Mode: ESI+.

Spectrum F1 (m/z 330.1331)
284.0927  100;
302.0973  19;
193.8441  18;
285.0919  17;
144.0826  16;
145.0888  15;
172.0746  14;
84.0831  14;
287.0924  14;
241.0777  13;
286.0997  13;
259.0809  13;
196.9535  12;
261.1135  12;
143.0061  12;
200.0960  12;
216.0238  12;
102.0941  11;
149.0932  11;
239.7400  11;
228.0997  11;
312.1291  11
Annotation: Ion formula probably C18H20NO5+. Much of the strong signal is not assigned to this ion. RT 4.9 min.

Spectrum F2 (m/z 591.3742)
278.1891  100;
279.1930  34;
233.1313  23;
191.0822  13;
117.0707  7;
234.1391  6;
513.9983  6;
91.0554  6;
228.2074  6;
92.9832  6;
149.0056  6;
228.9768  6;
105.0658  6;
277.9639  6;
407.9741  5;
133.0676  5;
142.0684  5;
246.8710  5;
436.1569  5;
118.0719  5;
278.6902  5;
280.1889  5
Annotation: Low-mass fragments fit 117.0707 C9H9+, 91.0554 C7H7+. RT 5.0 min.

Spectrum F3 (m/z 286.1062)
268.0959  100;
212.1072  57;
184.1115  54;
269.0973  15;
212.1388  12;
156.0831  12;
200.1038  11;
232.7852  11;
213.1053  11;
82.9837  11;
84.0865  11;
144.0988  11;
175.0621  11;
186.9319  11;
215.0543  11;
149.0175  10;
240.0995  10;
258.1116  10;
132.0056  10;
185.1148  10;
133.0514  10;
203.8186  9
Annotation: Likely formula C16H15NO4 ([M+H]+, ion C16H16NO4+). Estimated probability 0.85. RT 5.5 min.
Ranked candidates for C16H15NO4 [M+H]+: 0.50 Coumarin 343, O=C(O)c1cc2cc3c4c(c2oc1=O)CCCN4CCC3 | 0.50 none of these
Peak formulas, by exact mass: 184.1115: C13H14N+ | 212.1072: C14H14NO+ | 258.1116: C15H16NO3+ | 268.0959: C16H14NO3+

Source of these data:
Instrument: maXis
Preparation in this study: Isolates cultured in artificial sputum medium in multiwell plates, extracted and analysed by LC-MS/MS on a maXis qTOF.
This injection: run type: pooled QC
Project: CF Strains ASM Media
Keywords: Cystic Fibrosis, isolates, pathogen
Repository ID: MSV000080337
